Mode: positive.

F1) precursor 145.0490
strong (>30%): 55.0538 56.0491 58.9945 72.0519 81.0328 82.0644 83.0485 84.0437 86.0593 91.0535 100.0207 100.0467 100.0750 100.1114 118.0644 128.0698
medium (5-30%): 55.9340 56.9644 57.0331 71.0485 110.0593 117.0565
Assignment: Losses from the precursor: CH2O2 + H2O to 81.0328, C2H2O3 to 71.0485. Small ions: 110.0593 C6H8NO+, 91.0535 C7H7+, 84.0437 C4H6NO+, 83.0485 C5H7O+, 82.0644 C5H8N+, 81.0328 C5H5O+, 71.0485 C4H7O+, 57.0331 C3H5O+, 55.0538 C4H7+. Commonly read as 91.0535 (benzyl or tropylium), 84.0437 (glutamate or glutamine fragment), though other structures fit. No confident formula. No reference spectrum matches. RT 207 s.

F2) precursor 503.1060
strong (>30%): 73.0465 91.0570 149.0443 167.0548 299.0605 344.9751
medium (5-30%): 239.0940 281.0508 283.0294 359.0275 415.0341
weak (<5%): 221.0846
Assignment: Reads as siloxane background ion. Estimated probability 0.95. RT 207 s.

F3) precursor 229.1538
strong (>30%): 70.0645 [C4H8N+ pyrrolinium (proline/pyrrolidine immonium)] 71.0679 142.0856 [C7H12NO2+ (C4H9NO lost)] 143.0888
medium (5-30%): 56.9643 58.0646 [C3H8N+] 60.0804 [C3H10N+ protonated trimethylamine] 61.0838 84.9590 114.0546 [C5H8NO2+] 115.0576 125.0783
Assignment: [M]+ of C11H21N2O3, probably Tmap, CC(C(=O)N1CCCC1C(=O)[O-])[N+](C)(C)C. Likely class: Carboxylic acids and derivatives. Estimated probability 0.78. RT 207 s.
Chance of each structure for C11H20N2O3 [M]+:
- Tmap, CC(C(=O)N1CCCC1C(=O)[O-])[N+](C)(C)C (0.78)
- none of these (0.22)

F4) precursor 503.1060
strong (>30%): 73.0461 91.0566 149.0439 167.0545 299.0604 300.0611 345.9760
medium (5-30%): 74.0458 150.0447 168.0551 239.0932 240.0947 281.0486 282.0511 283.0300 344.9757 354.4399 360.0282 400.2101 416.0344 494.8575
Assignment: Reads as siloxane background ion. Estimated probability 0.95. RT 207 s.

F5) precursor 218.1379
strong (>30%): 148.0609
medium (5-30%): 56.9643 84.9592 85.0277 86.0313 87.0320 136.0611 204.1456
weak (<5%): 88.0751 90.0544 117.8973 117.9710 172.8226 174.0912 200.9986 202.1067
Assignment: Ion formula probably C10H20NO4+. RT 208 s.

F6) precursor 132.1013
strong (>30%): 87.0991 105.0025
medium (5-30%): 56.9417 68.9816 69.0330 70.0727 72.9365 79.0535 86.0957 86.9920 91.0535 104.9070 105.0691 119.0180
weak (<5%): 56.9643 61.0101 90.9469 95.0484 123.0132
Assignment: The ion is C6H14NO2+. A better scan would help confirm this. Some main peaks are unassigned, so the spectrum may be mixed. RT 208 s.

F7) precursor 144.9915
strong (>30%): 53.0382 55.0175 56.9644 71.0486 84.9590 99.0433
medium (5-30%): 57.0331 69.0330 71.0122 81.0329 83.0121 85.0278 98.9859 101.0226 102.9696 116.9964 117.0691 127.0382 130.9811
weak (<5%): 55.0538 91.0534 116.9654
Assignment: Small ions: 83.0121 C4H3O2+, 71.0122 C3H3O2+. No confident formula. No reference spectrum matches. RT 208 s.

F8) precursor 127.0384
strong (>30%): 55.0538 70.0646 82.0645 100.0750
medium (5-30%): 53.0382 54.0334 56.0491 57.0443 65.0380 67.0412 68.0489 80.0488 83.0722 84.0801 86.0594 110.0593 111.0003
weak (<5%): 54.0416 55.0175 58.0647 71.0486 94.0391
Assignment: Small ions: 65.0380 C5H5+, 57.0443 C2H5N2+, 55.0538 C4H7+, 54.0334 C3H4N+, 53.0382 C4H5+. No confident formula. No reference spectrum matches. RT 208 s.

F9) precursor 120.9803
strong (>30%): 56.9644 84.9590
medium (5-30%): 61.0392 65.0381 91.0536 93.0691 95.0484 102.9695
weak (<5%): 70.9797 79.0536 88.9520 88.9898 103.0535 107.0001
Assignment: Reads as calcium adduct ion (CaCH5O4+). Estimated probability 0.56. RT 209 s.

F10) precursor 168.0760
strong (>30%): 140.0810 [C6H10N3O+ (CO lost)] 168.0768 [C7H10N3O2+ (precursor)]
medium (5-30%): 55.0175 [C3H3O+] 55.0539 [C4H7+] 55.9340 56.0491 [C3H6N+] 56.9643 68.0491 [C4H6N+] 69.0442 [C3H5N2+ (C4H5NO2 lost)] 80.0489 [C5H6N+ (C2H4N2O2 lost)] 84.9591 91.9548 94.0645 [C6H8N+ (CH2N2O2 lost)] 98.0594 [C5H8NO+ (C2H2N2O lost)] 112.0750 [C6H10NO+ (CN2O lost)] 112.0860 [C5H10N3+ (C2O2 lost)] 114.0656 [C4H8N3O+ (C3H2O lost)] 122.0594 122.0958 126.0544 [C6H8NO2+ (CH2N2 lost)] 150.0540 150.0902
Assignment: Ion formula probably C7H10N3O2+. Estimated probability 0.74. RT 210 s.

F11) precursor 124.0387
strong (>30%): 80.0488 [C5H6N+ (CO2 lost)] 81.0522 96.0437 [C5H6NO+ (CO lost)] 112.0385 124.0384 [C6H6NO2+ (precursor)]
medium (5-30%): 51.0226 [C4H3+ (C2H3NO2 lost)] 53.0382 [C4H5+ (C2HNO2 lost)] 68.0489 [C4H6N+ (C2O2 lost)] 78.0332 [C5H4N+ (CH2O2 lost)] 79.0536 81.0570 82.0645 95.0483 96.0515 96.0801 97.0471 109.0514
weak (<5%): 54.0417 55.0286 55.0538 69.0443 106.0648
Assignment: Likely formula C6H5NO2 ([M+H]+, ion C6H6NO2+). Estimated probability 0.80. RT 210 s.

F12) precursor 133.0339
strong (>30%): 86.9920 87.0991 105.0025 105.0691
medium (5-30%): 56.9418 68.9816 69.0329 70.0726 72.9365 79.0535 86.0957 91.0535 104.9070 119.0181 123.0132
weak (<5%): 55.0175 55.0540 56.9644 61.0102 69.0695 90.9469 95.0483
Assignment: Reads as magnesium adduct ion (MgC3H9O4+). A better scan would help confirm this. Estimated probability 0.95. RT 210 s.

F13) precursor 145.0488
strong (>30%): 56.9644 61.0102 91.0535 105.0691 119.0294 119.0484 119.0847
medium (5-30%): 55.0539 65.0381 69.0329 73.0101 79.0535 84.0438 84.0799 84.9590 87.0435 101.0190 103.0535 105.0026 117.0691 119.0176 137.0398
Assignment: The ion is C6H9O4+. A better scan would help confirm this. Some main peaks are unassigned, so the spectrum may be mixed. RT 210 s.

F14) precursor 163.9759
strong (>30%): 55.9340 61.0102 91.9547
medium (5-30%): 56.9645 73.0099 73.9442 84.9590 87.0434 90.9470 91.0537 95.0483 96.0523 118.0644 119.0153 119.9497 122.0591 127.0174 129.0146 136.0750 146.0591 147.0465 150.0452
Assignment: Reads as iron adduct ion (FeC3H8O4+). Estimated probability 0.95. RT 211 s.

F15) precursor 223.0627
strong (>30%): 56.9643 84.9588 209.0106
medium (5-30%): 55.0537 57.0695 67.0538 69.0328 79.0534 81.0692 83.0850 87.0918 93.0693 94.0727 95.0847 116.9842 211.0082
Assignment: Small ions: 95.0847 C7H11+, 93.0693 C7H9+, 83.0850 C6H11+, 81.0692 C6H9+, 79.0534 C6H7+, 69.0328 C4H5O+, 67.0538 C5H7+, 57.0695 C4H9+, 55.0537 C4H7+. No confident formula. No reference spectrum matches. RT 211 s.

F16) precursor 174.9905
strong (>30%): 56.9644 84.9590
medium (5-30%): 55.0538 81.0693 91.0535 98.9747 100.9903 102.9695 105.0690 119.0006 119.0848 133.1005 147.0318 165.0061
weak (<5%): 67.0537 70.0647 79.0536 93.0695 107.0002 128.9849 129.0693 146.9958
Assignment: Reads as calcium adduct ion (CaC4H7O5+). A better scan would help confirm this. Estimated probability 0.91. RT 211 s.

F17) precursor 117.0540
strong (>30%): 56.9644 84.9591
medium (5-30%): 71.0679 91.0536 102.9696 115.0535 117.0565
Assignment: Ion formula probably C5H9O3+. The call may need more than this one scan. Some main peaks are unassigned, so the spectrum may be mixed. RT 212 s.

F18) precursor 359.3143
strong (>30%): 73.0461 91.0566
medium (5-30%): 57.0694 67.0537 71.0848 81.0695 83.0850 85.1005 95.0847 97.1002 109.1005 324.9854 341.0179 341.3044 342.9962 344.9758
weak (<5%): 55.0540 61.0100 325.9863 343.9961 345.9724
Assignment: The ion is C21H43O4+. Some main peaks are unassigned, so the spectrum may be mixed. RT 212 s.

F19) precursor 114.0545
strong (>30%): 68.0490 [C4H6N+ (CH2O2 lost)] 86.0706 114.0543 [C5H8NO2+ (precursor)]
medium (5-30%): 55.0175 [C3H3O+ (C2H5NO lost)] 55.0538 [C4H7+ (CHNO2 lost)] 56.0492 [C3H6N+ (C2H2O2 lost)] 58.0284 [C2H4NO+ (C3H4O lost)] 58.0648 [C3H8N+ (C2O2 lost)] 69.0329 [C4H5O+ (CH3NO lost)] 69.0694 70.0282 [C3H4NO+ (C2H4O lost)] 70.0646 [C4H8N+ (CO2 lost)] 71.0316 72.0438 [C3H6NO+ (C2H2O lost)] 79.0536 84.0801 86.0595 [C4H8NO+ (CO lost)] 96.0436 [C5H6NO+ (H2O lost)] 96.0802 97.0108 104.0810
weak (<5%): 72.0804
Assignment: Likely formula C5H7NO2 ([M+H]+, ion C5H8NO2+). Estimated probability 0.87. RT 212 s.

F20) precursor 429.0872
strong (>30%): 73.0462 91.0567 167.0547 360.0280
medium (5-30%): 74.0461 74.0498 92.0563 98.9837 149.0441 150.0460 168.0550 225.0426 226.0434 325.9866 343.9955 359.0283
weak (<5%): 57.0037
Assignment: Reads as siloxane background ion. A better scan would help confirm this. Estimated probability 0.93. RT 212 s.

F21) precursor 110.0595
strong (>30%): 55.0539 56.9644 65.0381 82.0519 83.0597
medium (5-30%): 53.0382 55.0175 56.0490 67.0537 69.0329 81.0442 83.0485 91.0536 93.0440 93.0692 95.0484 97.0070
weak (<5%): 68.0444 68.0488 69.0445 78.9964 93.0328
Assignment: The ion is C6H8NO+. A better scan would help confirm this. Some main peaks are unassigned, so the spectrum may be mixed. RT 212 s.

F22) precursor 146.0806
strong (>30%): 55.0539 [C4H7+ (C2H5NO3 lost)] 56.0491 [C3H6N+ (C3H6O3 lost)] 71.0486 [C4H7O+ (C2H5NO2 lost)] 72.0519 81.0329 [C5H5O+ (CH7NO2 lost)] 82.0645 [C5H8N+ (CH2O2 + H2O lost)] 83.0485 [C5H7O+ (CH5NO2 lost)] 86.0594 [C4H8NO+ (C2H4O2 lost)] 91.0535 100.0208 100.0468 100.0750 [C5H10NO+ (CH2O2 lost)] 100.1113 118.0644 128.0698 [C6H10NO2+ (H2O lost)] 146.0803 [C6H12NO3+ (precursor)]
medium (5-30%): 58.0647 [C3H8N+ (C3H4O3 lost)] 58.9945 70.0645 [C4H8N+ (C2H4O3 lost)] 72.0439 [C3H6NO+ (C3H6O2 lost)] 84.0438 [C4H6NO+ (C2H6O2 lost)] 110.0594 [C6H8NO+ (2 H2O lost)]
Assignment: Ion formula probably C6H12NO3+. Estimated probability 0.51. RT 213 s.

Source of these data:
Sample origin: Homo sapiens
Mass spectrometer: Orbitrap Fusion Lumos
Material: plasma (NIST RM 8231 suite)
Group: suite 2 material C
Extract: cold ethanol protein precipitation
Method: C18 HSS T3, positive mode
Dataset: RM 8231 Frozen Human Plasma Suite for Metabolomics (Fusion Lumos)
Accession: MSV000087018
